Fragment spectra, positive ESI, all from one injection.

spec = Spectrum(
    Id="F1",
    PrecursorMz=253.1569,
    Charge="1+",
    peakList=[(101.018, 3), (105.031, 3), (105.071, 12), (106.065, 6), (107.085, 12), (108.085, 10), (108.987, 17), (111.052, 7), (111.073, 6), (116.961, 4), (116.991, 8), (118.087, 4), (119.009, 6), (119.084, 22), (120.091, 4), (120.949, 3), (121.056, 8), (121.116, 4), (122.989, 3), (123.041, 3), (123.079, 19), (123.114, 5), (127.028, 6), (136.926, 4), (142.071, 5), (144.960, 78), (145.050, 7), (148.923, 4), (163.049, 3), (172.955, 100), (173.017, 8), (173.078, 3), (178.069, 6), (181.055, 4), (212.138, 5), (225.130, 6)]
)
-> Low-mass fragments fit 107.085 C8H11+. Retention time: 25.9 min.

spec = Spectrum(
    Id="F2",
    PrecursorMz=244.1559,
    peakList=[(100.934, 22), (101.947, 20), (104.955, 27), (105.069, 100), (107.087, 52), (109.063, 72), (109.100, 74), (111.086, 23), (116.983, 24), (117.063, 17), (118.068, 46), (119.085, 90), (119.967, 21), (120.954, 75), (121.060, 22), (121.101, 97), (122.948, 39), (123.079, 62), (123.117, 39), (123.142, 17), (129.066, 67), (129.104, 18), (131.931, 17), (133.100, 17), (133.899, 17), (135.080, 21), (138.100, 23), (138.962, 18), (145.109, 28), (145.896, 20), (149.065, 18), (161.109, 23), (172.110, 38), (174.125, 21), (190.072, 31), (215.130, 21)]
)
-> Low-mass fragments fit 123.117 C9H15+, 121.101 C9H13+. Retention time: 25.0 min.

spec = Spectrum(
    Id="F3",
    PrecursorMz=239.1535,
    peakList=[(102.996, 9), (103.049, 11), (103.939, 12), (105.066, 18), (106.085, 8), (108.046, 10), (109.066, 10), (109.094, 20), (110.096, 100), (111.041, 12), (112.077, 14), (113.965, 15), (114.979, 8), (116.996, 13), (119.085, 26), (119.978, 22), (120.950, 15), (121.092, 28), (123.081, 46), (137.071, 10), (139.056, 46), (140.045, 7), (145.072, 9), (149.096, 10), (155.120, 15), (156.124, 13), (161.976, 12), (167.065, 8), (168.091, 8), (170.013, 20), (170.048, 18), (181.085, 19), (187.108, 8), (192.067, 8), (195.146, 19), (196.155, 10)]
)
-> Low-mass fragments fit 105.066 C3H9N2O2+. Retention time: 25.9 min.

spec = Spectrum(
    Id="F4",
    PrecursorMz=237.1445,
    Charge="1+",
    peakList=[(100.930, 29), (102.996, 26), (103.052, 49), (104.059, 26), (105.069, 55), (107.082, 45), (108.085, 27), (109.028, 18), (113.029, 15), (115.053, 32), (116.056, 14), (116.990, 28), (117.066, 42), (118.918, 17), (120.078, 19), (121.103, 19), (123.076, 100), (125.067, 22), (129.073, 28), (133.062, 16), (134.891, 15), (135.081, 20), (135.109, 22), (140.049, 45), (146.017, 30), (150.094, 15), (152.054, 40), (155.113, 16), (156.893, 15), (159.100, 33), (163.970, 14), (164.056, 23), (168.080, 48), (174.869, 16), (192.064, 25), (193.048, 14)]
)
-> Low-mass fragments fit 117.066 C4H9N2O2+. Retention time: 26.3 min.

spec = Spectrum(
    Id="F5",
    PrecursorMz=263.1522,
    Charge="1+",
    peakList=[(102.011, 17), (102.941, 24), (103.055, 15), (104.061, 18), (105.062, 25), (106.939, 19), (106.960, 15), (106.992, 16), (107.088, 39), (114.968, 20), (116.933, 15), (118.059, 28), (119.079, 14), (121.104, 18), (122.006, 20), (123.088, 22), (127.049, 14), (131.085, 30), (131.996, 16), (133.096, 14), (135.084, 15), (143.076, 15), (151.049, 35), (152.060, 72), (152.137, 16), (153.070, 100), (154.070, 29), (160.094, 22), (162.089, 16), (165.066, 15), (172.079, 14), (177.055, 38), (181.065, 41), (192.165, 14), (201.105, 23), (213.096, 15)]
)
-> Low-mass fragments fit 131.085 C10H11+. Retention time: 25.1 min.

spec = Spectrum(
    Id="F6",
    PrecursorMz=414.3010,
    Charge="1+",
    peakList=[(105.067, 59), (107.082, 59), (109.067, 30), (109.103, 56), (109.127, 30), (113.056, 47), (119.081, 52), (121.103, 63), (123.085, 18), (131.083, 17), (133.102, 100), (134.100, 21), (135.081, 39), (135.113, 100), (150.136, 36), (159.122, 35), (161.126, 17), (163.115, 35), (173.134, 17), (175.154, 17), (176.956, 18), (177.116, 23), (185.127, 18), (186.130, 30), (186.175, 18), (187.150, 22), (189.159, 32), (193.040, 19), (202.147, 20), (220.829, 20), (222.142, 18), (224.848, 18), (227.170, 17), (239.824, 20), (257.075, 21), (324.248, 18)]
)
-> Ion formula probably C26H40NO3+. Some main peaks are unassigned, so the spectrum may be mixed. Retention time: 25.4 min.

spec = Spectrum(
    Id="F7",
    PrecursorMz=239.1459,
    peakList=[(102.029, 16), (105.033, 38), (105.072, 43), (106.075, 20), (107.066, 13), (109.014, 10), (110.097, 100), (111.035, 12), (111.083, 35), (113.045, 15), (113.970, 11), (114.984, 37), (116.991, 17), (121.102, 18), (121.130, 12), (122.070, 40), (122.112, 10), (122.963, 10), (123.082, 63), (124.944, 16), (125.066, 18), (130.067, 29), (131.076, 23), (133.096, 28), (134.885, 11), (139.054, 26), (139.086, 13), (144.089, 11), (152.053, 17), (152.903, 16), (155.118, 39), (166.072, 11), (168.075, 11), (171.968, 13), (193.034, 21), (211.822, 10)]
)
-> Low-mass fragments fit 155.118 C8H15N2O+. Retention time: 25.8 min.

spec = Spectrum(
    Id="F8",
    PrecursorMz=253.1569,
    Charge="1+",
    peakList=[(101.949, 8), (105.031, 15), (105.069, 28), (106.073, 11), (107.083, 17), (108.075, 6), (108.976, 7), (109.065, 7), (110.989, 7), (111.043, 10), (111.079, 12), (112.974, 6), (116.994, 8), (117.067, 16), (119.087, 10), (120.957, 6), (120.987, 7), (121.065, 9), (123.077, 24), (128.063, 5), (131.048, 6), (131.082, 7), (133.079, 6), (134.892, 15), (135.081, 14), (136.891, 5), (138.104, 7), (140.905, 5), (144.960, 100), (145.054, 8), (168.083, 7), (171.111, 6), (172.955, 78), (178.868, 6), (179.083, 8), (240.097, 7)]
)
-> Low-mass fragments fit 135.081 C9H11O+, 131.082 C5H11N2O2+, 109.065 C7H9O+. Retention time: 25.1 min.

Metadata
Listed for the study as a whole: rat, mouse
Mass spectrometer: 6530 QTOF/MS
Preparation in this study: Plasma samples from orally dosed animals analysed by LC-MS/MS on an Agilent 6530 QTOF.
Material: plasma
Time: 1 h
Project: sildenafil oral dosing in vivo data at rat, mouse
